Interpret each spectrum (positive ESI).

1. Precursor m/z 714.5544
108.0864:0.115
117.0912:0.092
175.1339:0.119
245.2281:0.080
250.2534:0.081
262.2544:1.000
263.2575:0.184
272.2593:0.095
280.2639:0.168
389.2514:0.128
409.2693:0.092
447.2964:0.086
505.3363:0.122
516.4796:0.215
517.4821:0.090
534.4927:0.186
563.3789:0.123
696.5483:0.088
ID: Tentatively the lipid HexCer 34:2;O3 (C40H75NO9, [M+H]+). Observed at 9.5 min.
Assigned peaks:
- 696.5483 = C40H74NO8+ (loss of H2O)
- 534.4927 = C34H64NO3+
- 516.4796 = C34H62NO2+
- 505.3363 = C26H49O9+
- 447.2964 = C23H43O8+
- 389.2514 = C27H33O2+
- 280.2639 = C18H34NO+
- 272.2593 = C16H34NO2+
- 262.2544 = C18H32N+
- 250.2534 = C17H32N+
- 245.2281 = C18H29+
- 175.1339 = C9H19O3+
- 117.0912 = C6H13O2+

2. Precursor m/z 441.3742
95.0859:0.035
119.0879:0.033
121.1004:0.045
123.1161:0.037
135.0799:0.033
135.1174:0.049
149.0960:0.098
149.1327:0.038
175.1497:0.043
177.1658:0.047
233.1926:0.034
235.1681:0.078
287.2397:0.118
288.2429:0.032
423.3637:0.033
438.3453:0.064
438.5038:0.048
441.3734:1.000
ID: C30H49O2+; most likely C30H48O2 as [M+H]+. No structure assigned. A better scan would help confirm this. Observed at 8.9 min.
Ranked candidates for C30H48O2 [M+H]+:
- 11-oxo-alpha-amyrin, CC1CCC2(C)CCC3(C)C(=CC(=O)C4C5(C)CCC(O)C(C)(C)C5CCC43C)C2C1C 12%
- 11-oxo-beta-amyrin, CC1(C)CCC2(C)CCC3(C)C(=CC(=O)C4C5(C)CCC(O)C(C)(C)C5CCC43C)C2C1 10%
- none of these 78%
Assigned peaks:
- 441.3734 = precursor
- 423.3637 = C30H47O+ (loss of H2O)
- 287.2397 = C20H31O+
- 233.1926 = C16H25O+
- 177.1658 = C13H21+
- 175.1497 = C13H19+
- 149.1327 = C11H17+
- 149.0960 = C10H13O+
- 135.1174 = C10H15+
- 135.0799 = C9H11O+
- 95.0859 = C7H11+

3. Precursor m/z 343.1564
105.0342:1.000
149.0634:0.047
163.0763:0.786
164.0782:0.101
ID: Tentatively Di(propylene glycol) dibenzoate, CC(COCC(C)OC(=O)c1ccccc1)OC(=O)c1ccccc1 (C20H22O5, [M+H]+). Class: Benzene and substituted derivatives. Observed at 8.4 min.
Ranked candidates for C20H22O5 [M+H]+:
- Di(propylene glycol) dibenzoate, CC(COCC(C)OC(=O)c1ccccc1)OC(=O)c1ccccc1 60%
- 2-(2-benzoyloxypropoxy)propyl benzoate, CC(COC(=O)c1ccccc1)OCC(C)OC(=O)c1ccccc1 11%
- 3-(3-benzoyloxypropoxy)propyl benzoate, O=C(OCCCOCCCOC(=O)c1ccccc1)c1ccccc1 10%
- 2-(1-benzoyloxypropan-2-yloxy)propyl benzoate, CC(COC(=O)c1ccccc1)OC(C)COC(=O)c1ccccc1 9%
- none of these 10%
Assigned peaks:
- 163.0763 = C10H11O2+
- 105.0342 = C7H5O+

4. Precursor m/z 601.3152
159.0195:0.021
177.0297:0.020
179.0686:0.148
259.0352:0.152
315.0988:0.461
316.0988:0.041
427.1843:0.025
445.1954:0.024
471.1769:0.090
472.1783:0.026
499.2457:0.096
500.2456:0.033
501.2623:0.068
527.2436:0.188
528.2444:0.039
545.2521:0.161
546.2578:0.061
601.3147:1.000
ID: C28H51NaO10P+; most likely C28H51O10P as [M+Na]+. No structure assigned. Observed at 8.3 min.
Assigned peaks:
- 601.3147 = precursor
- 545.2521 = C24H43NaO10P+ (loss of C4H8)
- 527.2436 = C24H41NaO9P+ (loss of C4H10O)
- 471.1769 = C20H33NaO9P+
- 445.1954 = C19H35NaO8P+
- 427.1843 = C19H33NaO7P+
- 259.0352 = C8H13NaO6P+
- 179.0686 = C8H12NaO3+
- 177.0297 = C4H11NaO4P+
- 159.0195 = C4H9NaO3P+

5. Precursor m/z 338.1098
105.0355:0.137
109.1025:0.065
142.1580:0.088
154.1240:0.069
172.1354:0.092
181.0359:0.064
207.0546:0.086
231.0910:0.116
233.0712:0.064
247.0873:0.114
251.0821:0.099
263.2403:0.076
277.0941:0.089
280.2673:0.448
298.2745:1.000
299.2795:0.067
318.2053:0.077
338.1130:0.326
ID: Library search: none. Formula: undetermined. Small ions: 109.1025 C8H13+. Observed at 7.5 min.

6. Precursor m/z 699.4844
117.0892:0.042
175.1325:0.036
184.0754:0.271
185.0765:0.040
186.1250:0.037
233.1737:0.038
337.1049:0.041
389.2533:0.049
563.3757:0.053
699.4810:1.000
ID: Best ion formula, uncertain: C38H69NO8P+. What was isolated is the M+1 isotope of that ion. Observed at 9.0 min.

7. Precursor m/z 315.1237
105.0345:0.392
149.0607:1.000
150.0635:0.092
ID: Likely Diethylene glycol dibenzoate, O=C(OCCOCCOC(=O)c1ccccc1)c1ccccc1 or a close isomer (C18H18O5, [M+H]+). Observed at 7.7 min.
Ranked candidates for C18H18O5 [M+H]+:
- Diethylene glycol dibenzoate, O=C(OCCOCCOC(=O)c1ccccc1)c1ccccc1 42%
- none of these 58%
Assigned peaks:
- 149.0607 = C9H9O2+
- 105.0345 = C7H5O+

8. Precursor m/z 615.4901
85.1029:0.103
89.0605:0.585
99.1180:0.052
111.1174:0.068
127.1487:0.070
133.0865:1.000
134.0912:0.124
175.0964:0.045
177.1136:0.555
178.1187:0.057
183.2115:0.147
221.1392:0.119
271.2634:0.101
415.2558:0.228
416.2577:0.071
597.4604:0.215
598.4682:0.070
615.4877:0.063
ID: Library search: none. Formula: undetermined. Small ions: 127.1487 C9H19+, 111.1174 C8H15+, 99.1180 C7H15+, 89.0605 C4H9O2+. Possible markers: 89.0605 (polyethylene glycol unit). Observed at 7.6 min.

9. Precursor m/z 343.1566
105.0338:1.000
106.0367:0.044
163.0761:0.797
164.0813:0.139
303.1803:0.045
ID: Tentatively Di(propylene glycol) dibenzoate, CC(COCC(C)OC(=O)c1ccccc1)OC(=O)c1ccccc1 (C20H22O5, [M+H]+). Class: Benzene and substituted derivatives. Observed at 7.7 min.
Ranked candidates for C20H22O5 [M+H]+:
- Di(propylene glycol) dibenzoate, CC(COCC(C)OC(=O)c1ccccc1)OC(=O)c1ccccc1 61%
- 2-(2-benzoyloxypropoxy)propyl benzoate, CC(COC(=O)c1ccccc1)OCC(C)OC(=O)c1ccccc1 11%
- 3-(3-benzoyloxypropoxy)propyl benzoate, O=C(OCCCOCCCOC(=O)c1ccccc1)c1ccccc1 10%
- 2-(1-benzoyloxypropan-2-yloxy)propyl benzoate, CC(COC(=O)c1ccccc1)OC(C)COC(=O)c1ccccc1 9%
- none of these 9%
Assigned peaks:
- 163.0761 = C10H11O2+
- 105.0338 = C7H5O+

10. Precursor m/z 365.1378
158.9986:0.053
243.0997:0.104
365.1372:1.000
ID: Best ion formula, uncertain: C20H22NaO5+. A better scan would help confirm this. Observed at 7.6 min.
Assigned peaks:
- 365.1372 = precursor
- 243.0997 = C13H16NaO3+

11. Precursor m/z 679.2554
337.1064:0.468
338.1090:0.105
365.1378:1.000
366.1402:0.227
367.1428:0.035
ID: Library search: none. Tentative formulas, best first: C40H39O10+ (96% of fragment height). Observed at 8.6 min.

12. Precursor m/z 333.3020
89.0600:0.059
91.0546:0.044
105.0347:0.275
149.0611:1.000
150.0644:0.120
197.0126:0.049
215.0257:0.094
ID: Best ion formula, uncertain: C19H41O4+. A better scan would help confirm this. Observed at 7.5 min.

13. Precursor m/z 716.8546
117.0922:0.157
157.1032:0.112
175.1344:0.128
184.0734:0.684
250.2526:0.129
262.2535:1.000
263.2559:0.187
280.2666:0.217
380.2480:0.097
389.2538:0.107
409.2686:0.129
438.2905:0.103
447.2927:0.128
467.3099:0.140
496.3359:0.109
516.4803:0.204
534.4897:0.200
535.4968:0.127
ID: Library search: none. Formula: undetermined. Small ions: 117.0922 C6H13O2+. Observed at 9.5 min.

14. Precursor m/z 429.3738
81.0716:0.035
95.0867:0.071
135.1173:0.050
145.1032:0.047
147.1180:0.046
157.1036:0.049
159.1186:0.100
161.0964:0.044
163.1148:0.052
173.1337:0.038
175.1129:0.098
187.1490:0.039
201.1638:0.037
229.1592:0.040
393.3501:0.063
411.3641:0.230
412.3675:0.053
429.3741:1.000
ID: Tentatively CCC(CCC(C)C1CCC2C3C(=O)C=C4CC(O)CCC4(C)C3CCC12C)C(C)C or a related isomer (C29H48O2, [M+H]+). Class: Steroids and steroid derivatives. Observed at 9.4 min.
Ranked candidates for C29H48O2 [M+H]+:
- CCC(CCC(C)C1CCC2C3C(=O)C=C4CC(O)CCC4(C)C3CCC12C)C(C)C 24%
- 6alpha-hydroxystigmast-4-en-3-one, CCC(CCC(C)C1CCC2C3CC(O)C4=CC(=O)CCC4(C)C3CCC12C)C(C)C 10%
- CCC(CCC(C)C1CCC2C3C(C=O)=C4CC(O)CCC4(C)C3CCC12C)C(C)C 5%
- none of these 61%
Assigned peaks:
- 429.3741 = precursor
- 411.3641 = C29H47O+ (loss of H2O)
- 229.1592 = C16H21O+
- 201.1638 = C15H21+
- 187.1490 = C14H19+
- 175.1129 = C12H15O+
- 173.1337 = C13H17+
- 161.0964 = C11H13O+
- 159.1186 = C12H15+
- 147.1180 = C11H15+
- 135.1173 = C10H15+
- 95.0867 = C7H11+

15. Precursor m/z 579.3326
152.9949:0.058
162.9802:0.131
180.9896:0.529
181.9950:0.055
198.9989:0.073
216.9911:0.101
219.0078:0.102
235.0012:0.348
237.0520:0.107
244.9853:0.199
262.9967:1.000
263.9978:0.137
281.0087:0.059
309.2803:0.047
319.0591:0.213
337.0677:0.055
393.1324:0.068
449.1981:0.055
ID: Best ion formula, uncertain: C28H52O10P+. Observed at 8.2 min.
Assigned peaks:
- 449.1981 = C20H34O9P+
- 393.1324 = C16H26O9P+
- 337.0677 = C12H18O9P+
- 309.2803 = C20H37O2+
- 262.9967 = C8H8O8P+
- 244.9853 = C8H6O7P+
- 237.0520 = C8H14O6P+
- 235.0012 = C7H8O7P+
- 216.9911 = C7H6O6P+
- 180.9896 = C4H6O6P+
- 162.9802 = C4H4O5P+
- 152.9949 = C3H6O5P+

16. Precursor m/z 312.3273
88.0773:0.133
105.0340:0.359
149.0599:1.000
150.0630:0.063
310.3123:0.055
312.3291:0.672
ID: The ion is C20H42NO+. A better scan would help confirm this. Much of the strong signal is not assigned to this ion. Observed at 8.9 min.

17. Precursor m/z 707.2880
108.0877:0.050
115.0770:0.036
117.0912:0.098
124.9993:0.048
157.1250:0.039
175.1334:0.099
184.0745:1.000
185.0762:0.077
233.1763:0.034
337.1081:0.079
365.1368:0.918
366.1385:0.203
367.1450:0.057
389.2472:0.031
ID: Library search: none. Formula: undetermined. Observed at 9.1 min.

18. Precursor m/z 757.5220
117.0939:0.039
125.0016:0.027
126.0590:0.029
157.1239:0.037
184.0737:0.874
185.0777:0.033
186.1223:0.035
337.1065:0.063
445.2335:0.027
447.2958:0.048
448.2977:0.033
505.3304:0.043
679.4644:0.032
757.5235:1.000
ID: Best ion formula, uncertain: C42H75N2NaO6P+. This ion alone may not settle the call. Observed at 9.5 min.
Assigned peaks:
- 757.5235 = precursor
- 447.2958 = C20H45N2NaO5P+
- 157.1239 = C9H17O2+

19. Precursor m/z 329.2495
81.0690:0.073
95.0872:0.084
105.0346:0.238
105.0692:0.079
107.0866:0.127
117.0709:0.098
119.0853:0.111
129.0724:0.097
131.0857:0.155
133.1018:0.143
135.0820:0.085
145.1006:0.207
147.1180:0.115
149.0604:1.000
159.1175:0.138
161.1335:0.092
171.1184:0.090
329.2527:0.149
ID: C22H33O2+; most likely C22H32O2 as [M+H]+. No structure assigned. A better scan would help confirm this. Observed at 7.9 min.
Assigned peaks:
- 329.2527 = precursor
- 171.1184 = C13H15+
- 161.1335 = C12H17+
- 159.1175 = C12H15+
- 149.0604 = C9H9O2+
- 147.1180 = C11H15+
- 135.0820 = C9H11O+
- 133.1018 = C10H13+
- 131.0857 = C10H11+
- 119.0853 = C9H11+
- 117.0709 = C9H9+
- 107.0866 = C8H11+
- 105.0692 = C8H9+
- 105.0346 = C7H5O+

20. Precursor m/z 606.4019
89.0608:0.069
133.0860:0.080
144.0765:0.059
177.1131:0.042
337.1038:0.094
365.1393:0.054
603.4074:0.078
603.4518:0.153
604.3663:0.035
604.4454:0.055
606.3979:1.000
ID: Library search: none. Formula: undetermined. Small ions: 144.0765 C5H10N3O2+, 89.0608 C4H9O2+. Possible markers: 89.0608 (polyethylene glycol unit). Observed at 8.4 min.

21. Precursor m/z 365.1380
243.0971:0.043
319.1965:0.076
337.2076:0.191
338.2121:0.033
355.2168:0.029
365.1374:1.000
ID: Best ion formula, uncertain: C20H22NaO5+. A better scan would help confirm this. Observed at 8.1 min.

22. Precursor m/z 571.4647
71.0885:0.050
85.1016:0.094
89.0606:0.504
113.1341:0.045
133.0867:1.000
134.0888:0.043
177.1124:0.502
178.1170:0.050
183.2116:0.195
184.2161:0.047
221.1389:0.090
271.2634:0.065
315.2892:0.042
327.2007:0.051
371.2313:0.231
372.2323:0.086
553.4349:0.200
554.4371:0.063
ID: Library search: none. Formula: undetermined. Small ions: 89.0606 C4H9O2+, 85.1016 C6H13+. Possible markers: 89.0606 (polyethylene glycol unit). Observed at 7.6 min.

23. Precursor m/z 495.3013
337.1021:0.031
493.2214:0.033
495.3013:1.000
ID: The ion is C29H45NaO3P+. This ion alone may not settle the call. Observed at 9.3 min.

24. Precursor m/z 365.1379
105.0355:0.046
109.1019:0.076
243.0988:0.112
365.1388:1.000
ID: Best ion formula, uncertain: C20H22NaO5+. Observed at 8.7 min.
Assigned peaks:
- 365.1388 = precursor
- 243.0988 = C13H16NaO3+
- 109.1019 = C8H13+

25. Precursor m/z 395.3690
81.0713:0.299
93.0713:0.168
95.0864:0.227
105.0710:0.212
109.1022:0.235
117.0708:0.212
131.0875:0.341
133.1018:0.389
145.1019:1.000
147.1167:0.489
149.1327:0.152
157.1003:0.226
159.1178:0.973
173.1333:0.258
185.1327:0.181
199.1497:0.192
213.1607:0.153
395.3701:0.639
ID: Best ion formula, uncertain: C29H47+. Class: Steroids and steroid derivatives. Observed at 9.3 min.
Ranked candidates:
- Ikshusterol, CCC(CCC(C)C1CCC2C3C(O)C=C4CC(O)CCC4(C)C3CCC12C)C(C)C as [M+H-2H2O]+ 19%
- Stigmast-4-ene-3,6-diol, CCC(CCC(C)C1CCC2C3CC(O)C4=CC(O)CCC4(C)C3CCC12C)C(C)C as [M+H-2H2O]+ 4%
- CCC(CCC(C)C1CCC2C3C=CC4=CC=CCC4(C)C3CCC12C)C(C)C as [M+H]+ 4%
- none of these 73%
Assigned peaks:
- 395.3701 = precursor
- 199.1497 = C15H19+
- 185.1327 = C14H17+
- 173.1333 = C13H17+
- 159.1178 = C12H15+
- 149.1327 = C11H17+
- 147.1167 = C11H15+
- 145.1019 = C11H13+
- 133.1018 = C10H13+
- 117.0708 = C9H9+
- 109.1022 = C8H13+
- 105.0710 = C8H9+
- 95.0864 = C7H11+
- 93.0713 = C7H9+
- 81.0713 = C6H9+

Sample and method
Organism or sample type: Homo sapiens
Acquired on: maXis
Preparation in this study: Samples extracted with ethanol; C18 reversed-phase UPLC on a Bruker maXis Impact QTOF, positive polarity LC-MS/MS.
Material: feces
Clinical group: healthy late preterm infant
Method: C18 RP-UPLC maXis Impact positive mode
Tags: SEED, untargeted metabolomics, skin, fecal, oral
